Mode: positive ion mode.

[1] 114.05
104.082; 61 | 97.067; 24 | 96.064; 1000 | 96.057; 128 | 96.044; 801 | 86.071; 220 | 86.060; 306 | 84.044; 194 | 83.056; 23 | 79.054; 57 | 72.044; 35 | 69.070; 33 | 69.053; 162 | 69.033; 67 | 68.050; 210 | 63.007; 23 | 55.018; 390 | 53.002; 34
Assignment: No confident match or formula. Retention time: 7.8 min.

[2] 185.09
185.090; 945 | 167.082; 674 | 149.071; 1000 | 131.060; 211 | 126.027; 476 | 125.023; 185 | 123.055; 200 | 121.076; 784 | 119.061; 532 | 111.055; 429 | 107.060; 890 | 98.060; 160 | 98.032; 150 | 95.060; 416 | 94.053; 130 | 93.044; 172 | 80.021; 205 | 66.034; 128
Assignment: Low-mass fragments fit 123.055 C6H7N2O+, 111.055 C5H7N2O+, 95.060 C5H7N2+, 93.044 C5H5N2+. Retention time: 7.9 min.

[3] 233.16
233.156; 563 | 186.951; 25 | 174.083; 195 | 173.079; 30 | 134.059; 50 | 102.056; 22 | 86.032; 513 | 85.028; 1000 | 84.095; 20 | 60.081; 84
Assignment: Low-mass fragments fit 60.081 C3H10N+. Retention time: 7.9 min.

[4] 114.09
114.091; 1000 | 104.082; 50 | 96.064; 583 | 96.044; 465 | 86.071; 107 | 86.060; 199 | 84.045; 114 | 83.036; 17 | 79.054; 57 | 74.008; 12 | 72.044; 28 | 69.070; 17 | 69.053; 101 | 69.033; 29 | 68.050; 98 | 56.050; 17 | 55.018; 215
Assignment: Low-mass fragments fit 86.071 C3H8N3+, 86.060 C4H8NO+, 84.045 C4H6NO+, 68.050 C4H6N+. Commonly read as 84.045 (glutamate or glutamine fragment), though other structures fit. Retention time: 7.9 min.

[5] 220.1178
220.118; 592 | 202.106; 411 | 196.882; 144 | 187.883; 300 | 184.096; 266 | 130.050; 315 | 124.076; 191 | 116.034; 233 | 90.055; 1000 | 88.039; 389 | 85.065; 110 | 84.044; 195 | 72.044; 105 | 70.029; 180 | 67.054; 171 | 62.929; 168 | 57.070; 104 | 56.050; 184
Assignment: Low-mass fragments fit 130.050 C5H8NO3+, 116.034 C4H6NO3+, 90.055 C3H8NO2+, 88.039 C3H6NO2+, 85.065 C5H9O+, 84.044 C4H6NO+, 72.044 C3H6NO+, 70.029 C3H4NO+, 67.054 C5H7+, 57.070 C4H9+, 56.050 C3H6N+. Commonly read as 84.044 (glutamate or glutamine fragment), though other structures fit. Retention time: 7.9 min.

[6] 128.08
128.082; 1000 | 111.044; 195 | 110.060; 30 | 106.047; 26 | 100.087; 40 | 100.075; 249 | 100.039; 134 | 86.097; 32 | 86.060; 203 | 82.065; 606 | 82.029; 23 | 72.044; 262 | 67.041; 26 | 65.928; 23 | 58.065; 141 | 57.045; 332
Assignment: Low-mass fragments fit 100.087 C4H10N3+, 100.075 C5H10NO+, 82.065 C5H8N+, 72.044 C3H6NO+, 58.065 C3H8N+. Retention time: 7.9 min.

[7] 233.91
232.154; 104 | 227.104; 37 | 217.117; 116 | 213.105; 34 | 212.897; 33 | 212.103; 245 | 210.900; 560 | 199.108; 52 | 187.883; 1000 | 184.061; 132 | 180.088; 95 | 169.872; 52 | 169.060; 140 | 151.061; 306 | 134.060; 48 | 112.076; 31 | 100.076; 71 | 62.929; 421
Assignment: Likely inorganic or metal-containing ion. This scan alone may not settle the call. Retention time: 7.9 min.

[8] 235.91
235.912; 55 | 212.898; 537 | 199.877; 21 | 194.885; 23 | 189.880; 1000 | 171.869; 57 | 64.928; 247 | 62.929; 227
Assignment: Likely inorganic or metal-containing ion. Retention time: 7.9 min.

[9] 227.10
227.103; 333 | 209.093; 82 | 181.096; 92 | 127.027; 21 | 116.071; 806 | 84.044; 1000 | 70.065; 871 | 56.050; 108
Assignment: Low-mass fragments fit 116.071 C5H10NO2+, 84.044 C4H6NO+, 70.065 C4H8N+, 56.050 C3H6N+. Commonly read as 84.044 (glutamate or glutamine fragment), 70.065 (proline immonium), though other structures fit. Retention time: 7.9 min.

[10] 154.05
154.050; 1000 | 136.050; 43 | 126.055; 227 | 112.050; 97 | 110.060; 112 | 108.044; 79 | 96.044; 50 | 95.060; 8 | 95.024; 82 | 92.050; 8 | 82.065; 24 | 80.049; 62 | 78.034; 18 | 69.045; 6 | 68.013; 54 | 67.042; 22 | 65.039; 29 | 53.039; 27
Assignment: Low-mass fragments fit 110.060 C6H8NO+, 108.044 C6H6NO+, 96.044 C5H6NO+, 95.024 C4H3N2O+, 82.065 C5H8N+, 80.049 C5H6N+, 78.034 C5H4N+, 68.013 C3H2NO+, 65.039 C5H5+, 53.039 C4H5+. Retention time: 8.0 min.

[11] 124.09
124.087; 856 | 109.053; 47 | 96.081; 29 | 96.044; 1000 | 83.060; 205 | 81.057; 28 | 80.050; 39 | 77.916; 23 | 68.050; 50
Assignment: Not annotated. Retention time: 8.0 min.

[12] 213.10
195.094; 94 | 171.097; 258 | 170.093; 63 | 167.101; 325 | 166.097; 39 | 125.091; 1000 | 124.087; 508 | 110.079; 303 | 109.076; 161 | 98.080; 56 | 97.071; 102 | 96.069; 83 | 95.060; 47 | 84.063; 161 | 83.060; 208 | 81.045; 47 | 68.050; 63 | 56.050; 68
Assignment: Low-mass fragments fit 170.093 C7H12N3O2+, 124.087 C6H10N3+, 109.076 C6H9N2+, 83.060 C4H7N2+, 68.050 C4H6N+, 56.050 C3H6N+. Retention time: 8.0 min.

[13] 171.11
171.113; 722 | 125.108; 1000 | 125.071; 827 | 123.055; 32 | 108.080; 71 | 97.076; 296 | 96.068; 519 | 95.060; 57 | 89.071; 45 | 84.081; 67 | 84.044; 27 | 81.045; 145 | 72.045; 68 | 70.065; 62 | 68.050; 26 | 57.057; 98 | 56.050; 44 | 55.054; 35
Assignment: Low-mass fragments fit 125.071 C6H9N2O+, 97.076 C5H9N2+, 95.060 C5H7N2+. Retention time: 8.0 min.

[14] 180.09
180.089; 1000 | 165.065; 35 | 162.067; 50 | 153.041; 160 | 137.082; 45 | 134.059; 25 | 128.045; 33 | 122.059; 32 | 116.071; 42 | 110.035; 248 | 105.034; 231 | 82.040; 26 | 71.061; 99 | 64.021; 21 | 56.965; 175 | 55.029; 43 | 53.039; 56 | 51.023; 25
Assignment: Low-mass fragments fit 71.061 C3H7N2+, 55.029 C2H3N2+. Retention time: 8.0 min.

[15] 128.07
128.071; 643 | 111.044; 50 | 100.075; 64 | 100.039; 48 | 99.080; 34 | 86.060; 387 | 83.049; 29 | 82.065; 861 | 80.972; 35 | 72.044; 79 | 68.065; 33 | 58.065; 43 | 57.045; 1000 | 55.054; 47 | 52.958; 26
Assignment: Low-mass fragments fit 100.075 C5H10NO+, 86.060 C4H8NO+, 82.065 C5H8N+, 72.044 C3H6NO+, 57.045 C2H5N2+. Retention time: 8.0 min.

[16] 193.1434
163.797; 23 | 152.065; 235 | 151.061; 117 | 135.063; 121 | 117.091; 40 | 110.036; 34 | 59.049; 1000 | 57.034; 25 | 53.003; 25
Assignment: Low-mass fragments fit 59.049 C3H7O+. Retention time: 8.0 min.

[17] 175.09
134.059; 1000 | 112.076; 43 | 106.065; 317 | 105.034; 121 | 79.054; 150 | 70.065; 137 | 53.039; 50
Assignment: Low-mass fragments fit 70.065 C4H8N+. Retention time: 8.0 min.

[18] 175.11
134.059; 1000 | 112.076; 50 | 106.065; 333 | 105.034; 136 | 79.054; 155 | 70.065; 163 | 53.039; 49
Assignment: Low-mass fragments fit 106.065 C7H8N+, 79.054 C6H7+. Retention time: 8.0 min.

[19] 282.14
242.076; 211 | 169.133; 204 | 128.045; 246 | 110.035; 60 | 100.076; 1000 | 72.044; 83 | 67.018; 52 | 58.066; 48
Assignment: Low-mass fragments fit 72.044 C3H6NO+, 67.018 C4H3O+. Retention time: 8.0 min.

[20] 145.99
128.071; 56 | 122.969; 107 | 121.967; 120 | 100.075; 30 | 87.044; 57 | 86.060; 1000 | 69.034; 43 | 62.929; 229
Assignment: Likely inorganic or metal-containing ion. This scan alone may not settle the call. Retention time: 8.0 min.

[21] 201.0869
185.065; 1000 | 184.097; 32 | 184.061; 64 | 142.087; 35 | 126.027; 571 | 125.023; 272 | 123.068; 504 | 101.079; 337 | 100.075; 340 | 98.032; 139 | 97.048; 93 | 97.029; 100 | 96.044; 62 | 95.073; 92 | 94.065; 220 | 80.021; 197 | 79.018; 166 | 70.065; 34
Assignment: Low-mass fragments fit 100.075 C5H10NO+, 97.029 C5H5O2+, 96.044 C5H6NO+, 94.065 C6H8N+, 79.018 C5H3O+. Retention time: 8.0 min.

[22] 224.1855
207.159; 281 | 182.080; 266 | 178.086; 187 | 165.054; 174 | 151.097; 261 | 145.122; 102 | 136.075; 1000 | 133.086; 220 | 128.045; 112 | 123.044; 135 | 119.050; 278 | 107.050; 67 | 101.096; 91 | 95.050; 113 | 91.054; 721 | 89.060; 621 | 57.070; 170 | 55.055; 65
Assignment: Unknown. Retention time: 8.0 min.

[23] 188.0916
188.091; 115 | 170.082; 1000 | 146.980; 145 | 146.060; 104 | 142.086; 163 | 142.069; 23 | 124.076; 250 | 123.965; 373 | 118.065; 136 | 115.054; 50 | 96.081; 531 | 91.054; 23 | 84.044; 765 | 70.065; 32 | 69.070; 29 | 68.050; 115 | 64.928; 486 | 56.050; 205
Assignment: Low-mass fragments fit 142.086 C7H12NO2+, 124.076 C7H10NO+, 96.081 C6H10N+, 84.044 C4H6NO+, 68.050 C4H6N+, 56.050 C3H6N+. Commonly read as 84.044 (glutamate or glutamine fragment), though other structures fit. Retention time: 8.0 min.

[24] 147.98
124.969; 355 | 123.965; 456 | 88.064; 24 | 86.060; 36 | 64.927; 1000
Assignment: Likely inorganic or metal-containing ion. Retention time: 8.1 min.

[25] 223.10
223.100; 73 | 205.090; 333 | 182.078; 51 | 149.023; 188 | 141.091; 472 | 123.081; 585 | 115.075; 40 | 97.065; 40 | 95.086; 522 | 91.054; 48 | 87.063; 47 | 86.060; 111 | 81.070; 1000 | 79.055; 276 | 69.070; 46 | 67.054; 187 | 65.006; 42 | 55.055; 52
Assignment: Low-mass fragments fit 95.086 C7H11+, 81.070 C6H9+, 79.055 C6H7+, 67.054 C5H7+, 55.055 C4H7+. Retention time: 8.1 min.

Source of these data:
Organism: Homo sapiens
Acquired on: Q Exactive
Preparation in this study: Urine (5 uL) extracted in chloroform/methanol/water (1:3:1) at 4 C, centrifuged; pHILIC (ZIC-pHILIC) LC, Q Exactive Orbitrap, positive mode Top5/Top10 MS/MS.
Extract: chloroform/methanol/water (1:3:1)
Method: pHILIC, Q Exactive, positive mode MS/MS
Smoking: NonSmoker
Clinical group: resistant hypertension patients
Material: urine
Data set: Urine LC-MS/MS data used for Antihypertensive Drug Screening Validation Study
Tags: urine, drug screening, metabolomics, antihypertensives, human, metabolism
